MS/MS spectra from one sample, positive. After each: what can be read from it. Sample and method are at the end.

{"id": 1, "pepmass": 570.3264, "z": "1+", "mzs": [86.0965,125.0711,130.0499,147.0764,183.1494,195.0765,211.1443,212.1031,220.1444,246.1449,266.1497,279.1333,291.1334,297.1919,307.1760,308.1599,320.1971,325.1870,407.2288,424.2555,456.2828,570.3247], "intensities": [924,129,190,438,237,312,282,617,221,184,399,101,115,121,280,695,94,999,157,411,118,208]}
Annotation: Tentative composition C25H44N7O8+. A better scan would help confirm this. RT 1.8 min.
Assigned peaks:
570.3247 C25H44N7O8+ (precursor)
456.2828 C21H38N5O6+
424.2555 C20H34N5O5+
407.2288 C20H31N4O5+
320.1971 C17H26N3O3+
308.1599 C15H22N3O4+
291.1334 C15H19N2O4+
279.1333 C14H19N2O4+
266.1497 C13H20N3O3+
220.1444 C12H18N3O+
212.1031 C9H14N3O3+
211.1443 C11H19N2O2+
195.0765 C9H11N2O3+
183.1494 C10H19N2O+
147.0764 C5H11N2O3+
130.0499 C5H8NO3+
125.0711 C6H9N2O+
86.0965 C5H12N+

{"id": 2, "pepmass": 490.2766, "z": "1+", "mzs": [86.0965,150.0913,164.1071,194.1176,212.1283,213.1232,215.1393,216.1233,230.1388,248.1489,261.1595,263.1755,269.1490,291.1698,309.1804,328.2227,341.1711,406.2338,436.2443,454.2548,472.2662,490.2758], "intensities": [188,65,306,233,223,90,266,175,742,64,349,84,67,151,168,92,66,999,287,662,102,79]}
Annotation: Likely formula C22H39N3O9 ([M+H]+, ion C22H40N3O9+). Class: Carboxylic acids and derivatives. RT 1.9 min.
Assigned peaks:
490.2758 C22H40N3O9+ (precursor)
472.2662 C22H38N3O8+ (H2O lost)
454.2548 C22H36N3O7+ (2 H2O lost)
436.2443 C22H34N3O6+ (3 H2O lost)
406.2338 C21H32N3O5+ (CH8O4 lost)
341.1711 C16H25N2O6+
328.2227 C16H30N3O4+
309.1804 C16H25N2O4+
269.1490 C13H21N2O4+
263.1755 C15H23N2O2+
261.1595 C15H21N2O2+
248.1489 C11H22NO5+
230.1388 C11H20NO4+
216.1233 C10H18NO4+
215.1393 C10H19N2O3+
213.1232 C10H17N2O3+
212.1283 C11H18NO3+
194.1176 C11H16NO2+
164.1071 C10H14NO+
150.0913 C9H12NO+
86.0965 C5H12N+

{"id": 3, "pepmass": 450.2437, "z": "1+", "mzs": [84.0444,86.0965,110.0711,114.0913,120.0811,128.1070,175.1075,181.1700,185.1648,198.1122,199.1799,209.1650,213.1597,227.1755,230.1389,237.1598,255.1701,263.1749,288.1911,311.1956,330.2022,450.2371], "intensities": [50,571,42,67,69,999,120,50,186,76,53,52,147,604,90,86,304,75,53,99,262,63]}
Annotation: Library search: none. Tentative formulas, best first: C19H36N3O9+ (97% of fragment height). Small ions: 128.1070 C7H14NO+, 120.0811 C8H10N+, 86.0965 C5H12N+, 84.0444 C4H6NO+. Commonly read as 86.0965 (leucine or isoleucine immonium), though other structures fit. RT 2.1 min.

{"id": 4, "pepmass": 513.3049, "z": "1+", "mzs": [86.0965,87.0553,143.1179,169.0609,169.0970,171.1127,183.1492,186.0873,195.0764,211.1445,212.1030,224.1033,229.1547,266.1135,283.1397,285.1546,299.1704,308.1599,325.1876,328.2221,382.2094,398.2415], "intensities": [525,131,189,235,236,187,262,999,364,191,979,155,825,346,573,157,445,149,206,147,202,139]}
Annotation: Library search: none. No confident formula. Small ions: 169.0609 C7H9N2O3+, 143.1179 C7H15N2O+, 87.0553 C3H7N2O+, 86.0965 C5H12N+. Commonly read as 86.0965 (leucine or isoleucine immonium), though other structures fit. RT 2.1 min.

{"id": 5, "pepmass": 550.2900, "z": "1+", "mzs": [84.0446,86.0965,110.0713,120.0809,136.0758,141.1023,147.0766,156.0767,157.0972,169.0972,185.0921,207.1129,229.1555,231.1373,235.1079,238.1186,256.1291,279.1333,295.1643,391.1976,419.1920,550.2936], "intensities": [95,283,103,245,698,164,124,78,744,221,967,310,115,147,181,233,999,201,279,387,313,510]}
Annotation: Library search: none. No confident formula. Small ions: 157.0972 C7H13N2O2+, 156.0767 C6H10N3O2+, 147.0766 C5H11N2O3+, 141.1023 C7H13N2O+, 136.0758 C8H10NO+, 120.0809 C8H10N+, 110.0713 C5H8N3+, 86.0965 C5H12N+, 84.0446 C4H6NO+. Commonly read as 136.0758 (tyrosine immonium), 120.0809 (phenylalanine immonium), 86.0965 (leucine or isoleucine immonium), though other structures fit. RT 2.3 min.

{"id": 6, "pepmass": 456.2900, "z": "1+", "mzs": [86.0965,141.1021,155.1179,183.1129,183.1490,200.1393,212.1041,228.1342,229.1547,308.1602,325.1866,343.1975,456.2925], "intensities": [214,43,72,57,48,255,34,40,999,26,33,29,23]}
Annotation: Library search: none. No confident formula. Small ions: 155.1179 C8H15N2O+, 86.0965 C5H12N+. Commonly read as 86.0965 (leucine or isoleucine immonium), though other structures fit. RT 2.4 min.

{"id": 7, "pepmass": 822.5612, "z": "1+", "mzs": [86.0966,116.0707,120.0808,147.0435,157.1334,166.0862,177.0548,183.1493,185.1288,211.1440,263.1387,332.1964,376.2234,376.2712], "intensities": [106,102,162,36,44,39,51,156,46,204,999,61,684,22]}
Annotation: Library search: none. No confident formula. Small ions: 120.0808 C8H10N+, 116.0707 C5H10NO2+, 86.0966 C5H12N+. Commonly read as 120.0808 (phenylalanine immonium), though other structures fit. RT 2.7 min.

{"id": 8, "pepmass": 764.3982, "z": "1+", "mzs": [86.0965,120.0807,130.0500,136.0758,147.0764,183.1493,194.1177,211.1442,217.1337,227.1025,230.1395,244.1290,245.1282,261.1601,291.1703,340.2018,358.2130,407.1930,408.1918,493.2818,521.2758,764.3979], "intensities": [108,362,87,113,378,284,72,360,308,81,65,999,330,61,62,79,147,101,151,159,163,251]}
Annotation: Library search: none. No confident formula. Small ions: 147.0764 C5H11N2O3+, 136.0758 C8H10NO+, 130.0500 C5H8NO3+, 120.0807 C8H10N+, 86.0965 C5H12N+. Commonly read as 120.0807 (phenylalanine immonium), though other structures fit. RT 2.7 min.

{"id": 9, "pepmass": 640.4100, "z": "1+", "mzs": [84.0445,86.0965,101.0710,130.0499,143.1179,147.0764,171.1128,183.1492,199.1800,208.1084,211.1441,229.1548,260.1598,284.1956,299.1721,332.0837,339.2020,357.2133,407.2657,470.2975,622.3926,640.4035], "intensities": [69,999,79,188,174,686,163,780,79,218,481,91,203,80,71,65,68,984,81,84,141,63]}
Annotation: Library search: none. No confident formula. Small ions: 147.0764 C5H11N2O3+, 143.1179 C7H15N2O+, 130.0499 C5H8NO3+, 101.0710 C4H9N2O+, 86.0965 C5H12N+, 84.0445 C4H6NO+. Commonly read as 86.0965 (leucine or isoleucine immonium), though other structures fit. RT 2.8 min.

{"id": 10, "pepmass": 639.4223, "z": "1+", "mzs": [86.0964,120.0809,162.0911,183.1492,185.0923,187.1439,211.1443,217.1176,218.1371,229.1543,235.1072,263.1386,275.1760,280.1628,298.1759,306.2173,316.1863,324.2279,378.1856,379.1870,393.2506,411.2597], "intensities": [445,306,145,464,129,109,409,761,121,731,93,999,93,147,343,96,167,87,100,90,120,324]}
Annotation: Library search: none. No confident formula. Small ions: 120.0809 C8H10N+, 86.0964 C5H12N+. Commonly read as 120.0809 (phenylalanine immonium), 86.0964 (leucine or isoleucine immonium), though other structures fit. RT 2.9 min.

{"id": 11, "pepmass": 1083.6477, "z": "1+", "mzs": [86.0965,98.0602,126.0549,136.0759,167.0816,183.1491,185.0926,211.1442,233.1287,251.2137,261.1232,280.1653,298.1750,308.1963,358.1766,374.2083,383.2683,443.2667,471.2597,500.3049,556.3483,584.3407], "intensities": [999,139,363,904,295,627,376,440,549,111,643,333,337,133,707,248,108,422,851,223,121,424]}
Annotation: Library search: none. No confident formula. Small ions: 167.0816 C8H11N2O2+, 136.0759 C8H10NO+, 126.0549 C6H8NO2+, 98.0602 C5H8NO+, 86.0965 C5H12N+. Commonly read as 136.0759 (tyrosine immonium), 86.0965 (leucine or isoleucine immonium), though other structures fit. RT 3.3 min.

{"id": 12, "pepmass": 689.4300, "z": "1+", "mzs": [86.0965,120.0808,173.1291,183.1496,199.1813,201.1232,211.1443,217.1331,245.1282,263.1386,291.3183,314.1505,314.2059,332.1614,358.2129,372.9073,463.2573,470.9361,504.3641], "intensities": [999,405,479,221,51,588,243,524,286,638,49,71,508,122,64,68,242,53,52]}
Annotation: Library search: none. No confident formula. Small ions: 120.0808 C8H10N+, 86.0965 C5H12N+. Commonly read as 120.0808 (phenylalanine immonium), 86.0965 (leucine or isoleucine immonium), though other structures fit. RT 3.5 min.

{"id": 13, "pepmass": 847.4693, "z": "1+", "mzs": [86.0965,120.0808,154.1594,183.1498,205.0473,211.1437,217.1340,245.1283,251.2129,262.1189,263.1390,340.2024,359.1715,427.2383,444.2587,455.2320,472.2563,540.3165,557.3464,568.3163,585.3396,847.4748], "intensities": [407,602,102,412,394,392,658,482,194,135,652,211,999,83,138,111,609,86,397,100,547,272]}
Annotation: Tentative composition C44H63N8O9+. RT 3.6 min.
Assigned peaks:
847.4748 C44H63N8O9+ (precursor)
568.3163 C35H42N3O4+
340.2024 C20H26N3O2+
263.1390 C14H19N2O3+
262.1189 C13H16N3O3+
251.2129 C15H27N2O+
245.1283 C14H17N2O2+
217.1340 C13H17N2O+
211.1437 C11H19N2O2+
205.0473 C7H5N6O2+
183.1498 C10H19N2O+
154.1594 C10H20N+
120.0808 C8H10N+
86.0965 C5H12N+

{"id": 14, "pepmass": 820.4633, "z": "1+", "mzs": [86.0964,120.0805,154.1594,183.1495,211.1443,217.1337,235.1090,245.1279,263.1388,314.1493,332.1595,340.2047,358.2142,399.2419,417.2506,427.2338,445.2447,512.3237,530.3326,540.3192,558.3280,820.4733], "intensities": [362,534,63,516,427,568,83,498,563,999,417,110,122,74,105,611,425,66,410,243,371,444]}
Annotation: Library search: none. No confident formula. Small ions: 154.1594 C10H20N+, 120.0805 C8H10N+, 86.0964 C5H12N+. Commonly read as 120.0805 (phenylalanine immonium), 86.0964 (leucine or isoleucine immonium), though other structures fit. RT 3.7 min.

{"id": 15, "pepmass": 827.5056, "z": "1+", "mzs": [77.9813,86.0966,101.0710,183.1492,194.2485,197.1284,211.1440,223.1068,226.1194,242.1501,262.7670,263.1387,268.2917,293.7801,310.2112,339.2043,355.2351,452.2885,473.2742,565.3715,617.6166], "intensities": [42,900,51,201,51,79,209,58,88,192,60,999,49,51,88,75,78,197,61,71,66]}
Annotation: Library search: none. No confident formula. Small ions: 101.0710 C4H9N2O+, 86.0966 C5H12N+. Commonly read as 86.0966 (leucine or isoleucine immonium), though other structures fit. RT 3.7 min.

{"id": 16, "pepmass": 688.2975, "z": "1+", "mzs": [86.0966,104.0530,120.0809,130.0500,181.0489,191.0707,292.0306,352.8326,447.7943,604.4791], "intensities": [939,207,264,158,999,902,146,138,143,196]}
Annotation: Tentative composition C35H46NO13+. Class: Furanoid lignans. A better scan would help confirm this. RT 3.7 min.
Assigned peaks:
292.0306 C9H10NO10+
191.0707 C11H11O3+
181.0489 C9H9O4+

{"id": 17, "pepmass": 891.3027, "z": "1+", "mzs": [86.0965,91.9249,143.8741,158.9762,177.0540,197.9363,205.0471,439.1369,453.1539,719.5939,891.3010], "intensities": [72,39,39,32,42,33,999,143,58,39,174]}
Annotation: Likely formula C44H52O18 ([M+Na]+, ion C44H52NaO18+). RT 3.8 min.
Chance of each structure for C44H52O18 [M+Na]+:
COc1cc(C(=O)C(CO)Oc2c(OC)cc(C3OCC4C(c5cc(OC)c(OC(CO)C(O)c6cc(OC)c(O)c(OC)c6)c(OC)c5)OCC34)cc2OC)cc(OC)c1O (in silico) (14%)
COc1cc(C(=O)C(CO)Oc2c(OC)cc(C(O)C(CO)Oc3c(OC)cc(C4OCC5C(c6cc(OC)c(O)c(OC)c6)OCC45)cc3OC)cc2OC)cc(OC)c1O (in silico) (4%)
not listed (82%)
Assigned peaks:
891.3010 C44H52NaO18+ (precursor)
205.0471 C9H10NaO4+
177.0540 C10H9O3+

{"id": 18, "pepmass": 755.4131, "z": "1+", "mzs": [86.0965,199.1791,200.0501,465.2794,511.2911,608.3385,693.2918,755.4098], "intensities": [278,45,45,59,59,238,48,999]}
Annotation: Tentative composition C40H56N6NaO7+. This ion alone may not settle the call. RT 3.8 min.
Assigned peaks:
755.4098 C40H56N6NaO7+ (precursor)
86.0965 C5H12N+

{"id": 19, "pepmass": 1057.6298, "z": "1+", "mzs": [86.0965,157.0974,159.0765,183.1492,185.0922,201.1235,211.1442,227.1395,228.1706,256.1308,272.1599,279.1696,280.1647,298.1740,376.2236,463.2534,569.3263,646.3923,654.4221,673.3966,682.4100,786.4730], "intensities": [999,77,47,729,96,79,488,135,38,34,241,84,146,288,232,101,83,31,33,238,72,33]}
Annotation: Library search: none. No confident formula. Small ions: 157.0974 C7H13N2O2+, 86.0965 C5H12N+. Commonly read as 86.0965 (leucine or isoleucine immonium), though other structures fit. RT 3.8 min.

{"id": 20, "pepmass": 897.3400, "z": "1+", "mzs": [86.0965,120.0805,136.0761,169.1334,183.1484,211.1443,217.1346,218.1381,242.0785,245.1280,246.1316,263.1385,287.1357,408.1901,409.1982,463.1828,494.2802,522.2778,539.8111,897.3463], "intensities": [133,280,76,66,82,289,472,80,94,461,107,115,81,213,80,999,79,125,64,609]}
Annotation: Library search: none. No confident formula. Small ions: 136.0761 C8H10NO+, 120.0805 C8H10N+, 86.0965 C5H12N+. Commonly read as 120.0805 (phenylalanine immonium), though other structures fit. RT 3.8 min.

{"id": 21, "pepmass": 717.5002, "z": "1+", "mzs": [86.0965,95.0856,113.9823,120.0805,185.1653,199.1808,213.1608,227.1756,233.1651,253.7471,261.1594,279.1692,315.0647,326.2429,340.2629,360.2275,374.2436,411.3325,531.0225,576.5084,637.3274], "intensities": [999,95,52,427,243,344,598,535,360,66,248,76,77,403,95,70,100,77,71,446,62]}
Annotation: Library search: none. No confident formula. Small ions: 120.0805 C8H10N+, 95.0856 C7H11+, 86.0965 C5H12N+. Commonly read as 120.0805 (phenylalanine immonium), 86.0965 (leucine or isoleucine immonium), though other structures fit. RT 3.9 min.

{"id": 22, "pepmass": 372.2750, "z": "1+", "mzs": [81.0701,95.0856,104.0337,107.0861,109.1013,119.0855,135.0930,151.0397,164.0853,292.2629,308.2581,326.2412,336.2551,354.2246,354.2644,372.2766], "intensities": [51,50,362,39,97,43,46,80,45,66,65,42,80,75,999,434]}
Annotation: Likely formula C20H37NO5 ([M+H]+, ion C20H38NO5+). RT 4.1 min.
Chance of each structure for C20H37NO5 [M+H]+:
sphingofungin B2, CCCCCCCC=CCCCCC=CC(O)C(O)C(O)C(N)C(=O)O (18%)
CCCCCCC(O)CCCCCCC=CC1OC1C(N)(CO)C(=O)O (in silico) (6%)
CC1C(O)CCC2CC(C(O)CCCCCCC(O)CC(=O)O)CCN21 (5%)
not listed (71%)
Assigned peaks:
372.2766 C20H38NO5+ (precursor)
354.2644 C20H36NO4+ (H2O lost)
336.2551 C20H34NO3+ (2 H2O lost)
308.2581 C19H34NO2+ (CH2O2 + H2O lost)
292.2629 C19H34NO+ (CH4O4 lost)
151.0397 C8H7O3+
119.0855 C9H11+
109.1013 C8H13+
104.0337 C3H6NO3+
95.0856 C7H11+
81.0701 C6H9+

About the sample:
Organism: Zea mays
MS platform: Q-Exactive
Study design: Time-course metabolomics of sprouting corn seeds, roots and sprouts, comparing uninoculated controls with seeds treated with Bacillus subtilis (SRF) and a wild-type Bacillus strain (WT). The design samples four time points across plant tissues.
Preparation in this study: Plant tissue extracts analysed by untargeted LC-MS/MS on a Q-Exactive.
Material: seed
Treatment: uninoculated control
Time: time point T2
Study: Corn Time Laps II
